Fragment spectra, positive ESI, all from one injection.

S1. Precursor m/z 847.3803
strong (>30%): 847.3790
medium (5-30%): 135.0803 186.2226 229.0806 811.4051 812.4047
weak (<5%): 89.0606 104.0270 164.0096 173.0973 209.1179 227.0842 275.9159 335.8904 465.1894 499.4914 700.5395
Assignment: Precursor loses HCl to 811.4051. Small ions: 89.0606 C4H9O2+. Retention time: 12.6 min.

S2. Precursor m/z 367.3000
strong (>30%): 105.0706 [C8H9+] 135.0809 [C9H11O+] 337.0342
medium (5-30%): 71.0865 [C5H11+] 73.0657 [C4H9O+] 81.0708 [C6H9+] 95.0864 [C7H11+] 99.0813 [C6H11O+] 101.0604 107.0861 [C8H11+] 113.0964 [C7H13O+] 115.0758 129.0546 135.1170 [C10H15+] 136.0837 147.1170 [C11H15+] 179.1437 [C12H19O+] 277.2166 295.2431 [C22H31+ (loss of C4H8O)] 339.0865 349.2892 [C26H37+ (loss of H2O)] 367.2980 [precursor]
Assignment: Ion formula probably C26H39O+. This ion alone may not settle the call. Confidence 0.89. Retention time: 12.6 min.

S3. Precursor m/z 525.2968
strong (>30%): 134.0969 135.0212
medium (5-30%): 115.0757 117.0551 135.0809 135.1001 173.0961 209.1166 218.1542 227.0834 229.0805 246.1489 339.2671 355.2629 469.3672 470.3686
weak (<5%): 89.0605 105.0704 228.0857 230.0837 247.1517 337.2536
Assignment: Small ions: 134.0969 C9H12N+, 117.0551 C5H9O3+. Retention time: 12.7 min.

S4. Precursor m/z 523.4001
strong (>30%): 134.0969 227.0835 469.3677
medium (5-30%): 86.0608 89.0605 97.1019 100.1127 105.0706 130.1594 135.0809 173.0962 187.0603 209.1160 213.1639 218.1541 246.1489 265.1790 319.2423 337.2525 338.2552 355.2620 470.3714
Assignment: Small ions: 134.0969 C9H12N+, 130.1594 C8H20N+, 105.0706 C8H9+, 100.1127 C6H14N+, 97.1019 C7H13+, 89.0605 C4H9O2+, 86.0608 C4H8NO+. Retention time: 12.6 min.

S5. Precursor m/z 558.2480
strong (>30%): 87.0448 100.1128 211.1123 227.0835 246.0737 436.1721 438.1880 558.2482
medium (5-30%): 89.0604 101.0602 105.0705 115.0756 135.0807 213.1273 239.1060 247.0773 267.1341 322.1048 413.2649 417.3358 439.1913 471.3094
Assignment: Formula candidates: C26H41NO10P+ (86% of fragment height). Small ions: 105.0705 C8H9+, 100.1128 C6H14N+, 89.0604 C4H9O2+, 87.0448 C4H7O2+. Retention time: 12.6 min.

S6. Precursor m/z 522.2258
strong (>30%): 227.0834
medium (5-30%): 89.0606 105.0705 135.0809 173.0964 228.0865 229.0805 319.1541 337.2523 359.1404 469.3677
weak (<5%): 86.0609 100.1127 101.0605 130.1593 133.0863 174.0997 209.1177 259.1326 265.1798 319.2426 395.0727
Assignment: Formula candidates: C26H37NO8P+ (88% of fragment height). Small ions: 105.0705 C8H9+, 89.0606 C4H9O2+. Retention time: 12.7 min.

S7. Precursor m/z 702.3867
strong (>30%): 84.0816 [C5H10N+]
medium (5-30%): 57.0709 [C4H9+] 83.0863 [C6H11+] 112.0764 [C6H10NO+] 140.0710 [C7H10NO2+] 158.0842 [C10H10N2+•] 160.0757 [C10H10NO+] 259.1447 [C15H19N2O2+] 311.2323 313.2748 [C19H37O3+] 339.2903 [C21H39O3+] 354.1813 [C20H24N3O3+] 665.3068 666.3102
weak (<5%): 69.0708 [C5H9+] 71.0865 [C5H11+] 81.0706 [C6H9+] 95.0861 [C7H11+] 130.0655 [C9H8N+] 135.0809 [C9H11O+] 227.0840 396.2292 [C23H30N3O3+]
Assignment: Ion formula probably C39H52N5O7+. Confidence 0.51. Retention time: 12.7 min.

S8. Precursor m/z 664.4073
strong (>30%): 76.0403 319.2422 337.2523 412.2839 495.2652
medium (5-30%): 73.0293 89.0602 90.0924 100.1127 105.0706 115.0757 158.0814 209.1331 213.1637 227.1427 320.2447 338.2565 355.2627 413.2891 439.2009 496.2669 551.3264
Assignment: Small ions: 105.0706 C8H9+, 100.1127 C6H14N+, 90.0924 C4H12NO+, 89.0602 C4H9O2+, 76.0403 C2H6NO2+, 73.0293 C3H5O2+. Retention time: 12.6 min.

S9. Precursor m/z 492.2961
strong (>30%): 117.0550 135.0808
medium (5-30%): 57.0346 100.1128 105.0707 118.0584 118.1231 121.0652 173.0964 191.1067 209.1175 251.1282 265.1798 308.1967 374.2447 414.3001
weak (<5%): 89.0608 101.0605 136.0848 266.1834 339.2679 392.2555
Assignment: Formula candidates: C27H42NO7+ (90% of fragment height). Assuming C27H42NO7+: assigned ions: 414.3001 C26H40NO3+, 339.2679 C24H35O+, 265.1798 C16H25O3+, 251.1282 C14H19O4+, 209.1175 C12H17O3+, 191.1067 C12H15O2+, 173.0964 C12H13O+, 135.0808 C9H11O+, 121.0652 C8H9O+, 118.1231 C6H16NO+, 117.0550 C5H9O3+, 105.0707 C8H9+, 101.0605 C5H9O2+, 100.1128 C6H14N+, 57.0346 C3H5O+. Retention time: 12.6 min.

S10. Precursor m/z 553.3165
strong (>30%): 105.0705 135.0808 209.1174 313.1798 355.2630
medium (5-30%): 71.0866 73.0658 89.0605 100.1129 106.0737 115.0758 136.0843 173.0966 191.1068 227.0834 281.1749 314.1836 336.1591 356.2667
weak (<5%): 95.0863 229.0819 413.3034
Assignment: Small ions: 105.0705 C8H9+, 100.1129 C6H14N+, 89.0605 C4H9O2+, 73.0658 C4H9O+, 71.0866 C5H11+. Retention time: 12.6 min.

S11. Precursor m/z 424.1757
strong (>30%): 213.1275 [C15H17O+] 239.1068 [C16H15O2+]
medium (5-30%): 100.1130 [C6H14N+] 105.0706 [C8H9+] 170.0447 [C7H8NO4+] 183.1172 [C14H15+] 211.1126 [C15H15O+] 214.1307 240.1100 422.2886
weak (<5%): 57.0710 83.0862 89.0606 101.0606 115.0759 121.0652 [C8H9O+] 185.1327 283.1523 299.2015 377.2617 383.0746
Assignment: Ion formula probably C24H26NO6+. Confidence 0.86. Retention time: 12.7 min.

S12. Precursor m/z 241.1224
strong (>30%): 71.0865 [C5H11+] 165.1277 199.1122 [C14H15O+ (loss of C2H2O)] 241.1220 [precursor]
medium (5-30%): 69.0707 [C5H9+] 81.0708 [C6H9+] 83.0501 [C5H7O+] 89.0605 95.0861 [C7H11+] 101.0241 107.0861 [C8H11+] 109.0652 [C7H9O+] 111.0809 [C7H11O+] 121.1016 [C9H13+] 123.1173 125.0963 [C8H13O+] 153.0916 [C9H13O2+ (loss of C7H4)] 183.1170 [C14H15+ (loss of C2H2O2)] 193.1219 198.1038 [C14H14O+•] 200.1153 213.1272 [C15H17O+ (loss of CO)]
Assignment: Ion formula probably C16H17O2+. Confidence 0.63. Retention time: 12.6 min.

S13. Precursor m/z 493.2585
strong (>30%): 117.0550 [C5H9O3+] 135.0809 [C9H11O+] 209.1176 [C12H17O3+]
medium (5-30%): 136.0842 173.0963 [C12H13O+] 251.1278 [C14H19O4+] 265.1797 [C16H25O3+] 325.1800 [C21H25O3+]
weak (<5%): 107.0496 118.0583 121.0652 191.1069 [C12H15O2+] 210.1210 266.1835 326.1834
Assignment: Likely formula C30H36O6 ([M+H]+, ion C30H37O6+). Confidence 0.89. Retention time: 12.7 min.
Candidates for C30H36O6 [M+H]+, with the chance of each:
  C=C(C)c1ccc(OCC(O)COc2ccc(C(C)(C)c3ccc(OCC(O)CO)cc3)cc2)cc1 (in silico), p=18%
  other, p=82%

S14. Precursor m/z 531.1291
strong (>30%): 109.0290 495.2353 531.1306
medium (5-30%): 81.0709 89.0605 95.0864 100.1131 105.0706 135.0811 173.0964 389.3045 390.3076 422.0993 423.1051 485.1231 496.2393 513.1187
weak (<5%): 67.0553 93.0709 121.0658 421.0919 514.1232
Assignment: Precursor loses H2O to 513.1187. Small ions: 135.0811 C9H11O+, 121.0658 C8H9O+, 109.0290 C6H5O2+, 105.0706 C8H9+, 100.1131 C6H14N+, 95.0864 C7H11+, 93.0709 C7H9+, 89.0605 C4H9O2+, 81.0709 C6H9+, 67.0553 C5H7+. Retention time: 12.7 min.

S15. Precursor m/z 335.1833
strong (>30%): 105.0705 [C8H9+] 121.0652 [C8H9O+] 181.0840 [C8H14NaO3+]
medium (5-30%): 71.0865 [C5H11+] 81.0705 [C6H9+] 83.0499 [C5H7O+] 95.0498 [C6H7O+] 97.1019 [C7H13+] 101.0604 [C5H9O2+] 107.0862 [C8H11+] 109.0654 [C7H9O+] 115.0757 [C6H11O2+] 134.0968 155.0705 [C8H11O3+] 177.0887 [C9H14NaO2+] 180.1023 181.1224 [C11H17O2+] 182.0877 183.0659 [C9H11O4+] 236.1646 333.3356 335.1825 [precursor]
Assignment: Ion formula probably C17H28NaO5+. This ion alone may not settle the call. Confidence 0.72. Retention time: 12.7 min.

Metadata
Organism: Fusarium fujikuroi
MS platform: Q Exactive
Treatment: unconditioned medium control
Medium: low-nitrogen ICI medium (6 mM NH4NO3)
Material: culture extract
Dataset: Fusarium
